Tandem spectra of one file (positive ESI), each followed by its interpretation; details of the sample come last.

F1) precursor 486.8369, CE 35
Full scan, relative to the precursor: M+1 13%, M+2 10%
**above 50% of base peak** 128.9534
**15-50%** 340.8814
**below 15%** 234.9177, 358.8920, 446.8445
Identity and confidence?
Likely inorganic or metal-containing ion. Confidence 0.80. RT = 1362 s

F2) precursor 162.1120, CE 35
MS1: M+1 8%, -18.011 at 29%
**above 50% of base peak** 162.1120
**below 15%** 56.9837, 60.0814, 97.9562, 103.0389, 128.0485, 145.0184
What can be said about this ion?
Ion formula C7H16NO3+; adduct and structure open. RT = 1365 s

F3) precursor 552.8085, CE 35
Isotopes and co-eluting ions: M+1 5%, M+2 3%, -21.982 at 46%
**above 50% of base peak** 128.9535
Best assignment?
Likely inorganic or metal-containing ion. A better scan would help confirm this. Confidence 0.78. RT = 1368 s

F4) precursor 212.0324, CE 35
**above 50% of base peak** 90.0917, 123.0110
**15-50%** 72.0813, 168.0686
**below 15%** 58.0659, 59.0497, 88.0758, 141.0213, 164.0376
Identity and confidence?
Low-mass fragments fit 72.0813 C4H10N+, 58.0659 C3H8N+. The spectrum may be mixed. RT = 1369 s

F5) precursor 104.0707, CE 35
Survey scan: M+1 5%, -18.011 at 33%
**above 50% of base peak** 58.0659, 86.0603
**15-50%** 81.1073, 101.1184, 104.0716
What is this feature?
Tentative composition C4H10NO2+. Confidence 0.81. RT = 1369 s.
Possible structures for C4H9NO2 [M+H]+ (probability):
- 6% azetidin-1-ylmethanediol, OC(O)N1CCC1
- 4% 3-amino-1-hydroxybutan-2-one, CC(N)C(=O)CO
- 3% 1-hydroxy-1-(methylamino)propan-2-one, CNC(O)C(C)=O
- 87% something else
Peak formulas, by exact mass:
- 58.0659 C3H8N+
- 86.0603 C4H8NO+
- 104.0716 C4H10NO2+ (precursor)

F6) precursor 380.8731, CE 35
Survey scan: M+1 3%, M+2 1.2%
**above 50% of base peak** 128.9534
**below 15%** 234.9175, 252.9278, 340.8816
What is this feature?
Likely inorganic or metal-containing ion. Confidence 0.80. RT = 1372 s

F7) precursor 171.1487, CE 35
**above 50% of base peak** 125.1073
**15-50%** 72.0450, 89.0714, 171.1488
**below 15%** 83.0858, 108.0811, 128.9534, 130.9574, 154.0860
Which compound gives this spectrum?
Ion C9H19N2O+, likely [M+H]+ of C9H18N2O; structure open. Confidence 0.81. The spectrum may be mixed. RT = 1375 s.
Peak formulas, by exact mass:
- 72.0450 C3H6NO+
- 89.0714 C3H9N2O+
- 108.0811 C7H10N+
- 125.1073 C7H13N2+
- 171.1488 C9H19N2O+ (precursor)

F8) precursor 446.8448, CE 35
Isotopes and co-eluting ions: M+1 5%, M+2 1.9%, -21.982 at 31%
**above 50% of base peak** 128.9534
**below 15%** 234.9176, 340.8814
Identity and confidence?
Likely inorganic or metal-containing ion. Confidence 0.80. RT = 1376 s

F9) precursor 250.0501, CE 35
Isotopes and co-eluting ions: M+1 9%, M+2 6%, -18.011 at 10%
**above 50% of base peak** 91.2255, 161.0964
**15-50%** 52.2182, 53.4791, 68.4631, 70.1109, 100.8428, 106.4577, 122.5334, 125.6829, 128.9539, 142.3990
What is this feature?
Ion formula C7H17KNO4S+; adduct and structure open. Another ion of the same compound would help confirm this. Some main peaks are unassigned, so the spectrum may be mixed. RT = 1379 s

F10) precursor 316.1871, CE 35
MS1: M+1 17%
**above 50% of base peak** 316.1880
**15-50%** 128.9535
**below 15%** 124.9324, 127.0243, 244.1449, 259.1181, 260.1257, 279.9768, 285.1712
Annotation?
Tentative composition C17H27NNaO3+. A better scan would help confirm this. Confidence 0.88. RT = 1382 s.
Possible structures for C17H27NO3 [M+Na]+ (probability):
- 27% Dihydrobunolol, CC(C)(C)NCC(O)COc1cccc2c1CCCC2O
- 3% CC(C)(C)OC(=O)C(N)Cc1ccc(OC(C)(C)C)cc1
- 70% something else
Peak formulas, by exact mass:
- 244.1449 C16H20O2+•
- 259.1181 C13H18NNaO3+•
- 260.1257 C13H19NNaO3+
- 285.1712 C16H24NNaO2+•
- 316.1880 C17H27NNaO3+ (precursor)

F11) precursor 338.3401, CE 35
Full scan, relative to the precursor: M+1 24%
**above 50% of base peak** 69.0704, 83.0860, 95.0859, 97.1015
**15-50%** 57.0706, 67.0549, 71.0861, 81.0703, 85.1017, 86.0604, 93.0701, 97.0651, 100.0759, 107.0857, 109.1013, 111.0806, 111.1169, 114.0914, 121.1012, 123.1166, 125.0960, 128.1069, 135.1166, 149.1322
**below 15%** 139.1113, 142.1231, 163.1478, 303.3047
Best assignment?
Ion C22H44NO+, likely [M+H]+ of C22H43NO; structure open. Likely class: Fatty Acyls. Confidence 0.95. RT = 1388 s.
Peak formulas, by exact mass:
- 57.0706 C4H9+
- 67.0549 C5H7+
- 69.0704 C5H9+
- 71.0861 C5H11+
- 81.0703 C6H9+
- 83.0860 C6H11+
- 85.1017 C6H13+
- 86.0604 C4H8NO+
- 93.0701 C7H9+
- 95.0859 C7H11+
- 97.0651 C6H9O+
- 97.1015 C7H13+
- 100.0759 C5H10NO+
- 107.0857 C8H11+
- 109.1013 C8H13+
- 111.0806 C7H11O+
- 111.1169 C8H15+
- 114.0914 C6H12NO+
- 121.1012 C9H13+
- 123.1166 C9H15+
- 125.0960 C8H13O+
- 128.1069 C7H14NO+
- 135.1166 C10H15+
- 139.1113 C9H15O+
- 142.1231 C8H16NO+
- 149.1322 C11H17+
- 163.1478 C12H19+
- 303.3047 C22H39+

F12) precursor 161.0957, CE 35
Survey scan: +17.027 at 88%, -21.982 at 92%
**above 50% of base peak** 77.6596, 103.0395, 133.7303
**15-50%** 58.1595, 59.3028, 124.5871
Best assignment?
Tentative composition C11H13O+. A better scan would help confirm this. Some main peaks are unassigned, so the spectrum may be mixed. RT = 1392 s

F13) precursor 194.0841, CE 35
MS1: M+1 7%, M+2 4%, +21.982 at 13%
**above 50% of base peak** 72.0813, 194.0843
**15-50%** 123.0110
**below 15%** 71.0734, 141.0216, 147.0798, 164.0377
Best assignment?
Tentative composition C7H16NO3S+. Confidence 0.77. RT = 1392 s.
Peak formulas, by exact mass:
- 72.0813 C4H10N+
- 123.0110 C3H7O3S+
- 164.0377 C5H10NO3S+
- 194.0843 C7H16NO3S+ (precursor)

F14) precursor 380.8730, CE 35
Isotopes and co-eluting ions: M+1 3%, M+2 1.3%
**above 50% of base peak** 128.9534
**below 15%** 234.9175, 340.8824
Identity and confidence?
Likely inorganic or metal-containing ion. Confidence 0.80. RT = 1399 s

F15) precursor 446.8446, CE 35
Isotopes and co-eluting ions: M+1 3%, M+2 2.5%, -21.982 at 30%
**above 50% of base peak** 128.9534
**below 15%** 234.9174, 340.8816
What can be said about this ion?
Likely inorganic or metal-containing ion. Confidence 0.80. RT = 1402 s

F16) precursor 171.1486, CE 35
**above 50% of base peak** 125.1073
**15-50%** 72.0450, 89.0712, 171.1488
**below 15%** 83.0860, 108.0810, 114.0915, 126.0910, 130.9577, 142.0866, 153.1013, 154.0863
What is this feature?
Ion C9H19N2O+, likely [M+H]+ of C9H18N2O; structure open. Confidence 0.80. The spectrum may be mixed. RT = 1402 s.
Peak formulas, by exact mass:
- 72.0450 C3H6NO+
- 83.0860 C6H11+
- 89.0712 C3H9N2O+
- 114.0915 C6H12NO+
- 125.1073 C7H13N2+
- 126.0910 C7H12NO+
- 171.1488 C9H19N2O+ (precursor)

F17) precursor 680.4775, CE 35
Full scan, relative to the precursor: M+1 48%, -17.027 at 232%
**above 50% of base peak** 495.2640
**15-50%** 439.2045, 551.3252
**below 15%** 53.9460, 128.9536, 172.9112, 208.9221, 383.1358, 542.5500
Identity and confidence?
[M+NH4]+ of C42H63O4P; a weak lead is Tris(2,4-di-tert-butylphenyl)phosphate, CC(C)(C)c1ccc(OP(=O)(Oc2ccc(C(C)(C)C)cc2C(C)(C)C)Oc2ccc(C(C)(C)C)cc2C(C)(C)C)c(C(C)(C)C)c1 or something close to it. Confidence 0.59. RT = 1406 s.
Possible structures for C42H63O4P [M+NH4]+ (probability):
- 45% Tris(2,4-di-tert-butylphenyl)phosphate, CC(C)(C)c1ccc(OP(=O)(Oc2ccc(C(C)(C)C)cc2C(C)(C)C)Oc2ccc(C(C)(C)C)cc2C(C)(C)C)c(C(C)(C)C)c1
- 3% tris(3,5-ditert-butylphenyl) phosphate, CC(C)(C)c1cc(OP(=O)(Oc2cc(C(C)(C)C)cc(C(C)(C)C)c2)Oc2cc(C(C)(C)C)cc(C(C)(C)C)c2)cc(C(C)(C)C)c1
- 52% something else
Peak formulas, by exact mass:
- 439.2045 C26H32O4P+
- 495.2640 C30H40O4P+
- 551.3252 C34H48O4P+

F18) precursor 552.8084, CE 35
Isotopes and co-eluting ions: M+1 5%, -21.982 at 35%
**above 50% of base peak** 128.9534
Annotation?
Likely inorganic or metal-containing ion. Confidence 0.65. RT = 1406 s

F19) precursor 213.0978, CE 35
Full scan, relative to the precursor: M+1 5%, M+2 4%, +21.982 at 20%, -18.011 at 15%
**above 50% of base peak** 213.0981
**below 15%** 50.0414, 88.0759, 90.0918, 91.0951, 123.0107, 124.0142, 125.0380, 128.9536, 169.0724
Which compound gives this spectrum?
Ion formula C7H18NO4S+; adduct and structure open. The selected precursor is its M+1 isotope peak. RT = 1409 s

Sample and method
Organism: Mus musculus
Mass spectrometer: Thermo Q Exactive Orbitrap
This injection: method: HILIC, polarity switching, 13C-glucose tracing; genotype: Akita (diabetic dam); material: placenta; chromatography: HILIC; SeQuant ZIC-HILIC (150 x 2.1mm,5um)
Title: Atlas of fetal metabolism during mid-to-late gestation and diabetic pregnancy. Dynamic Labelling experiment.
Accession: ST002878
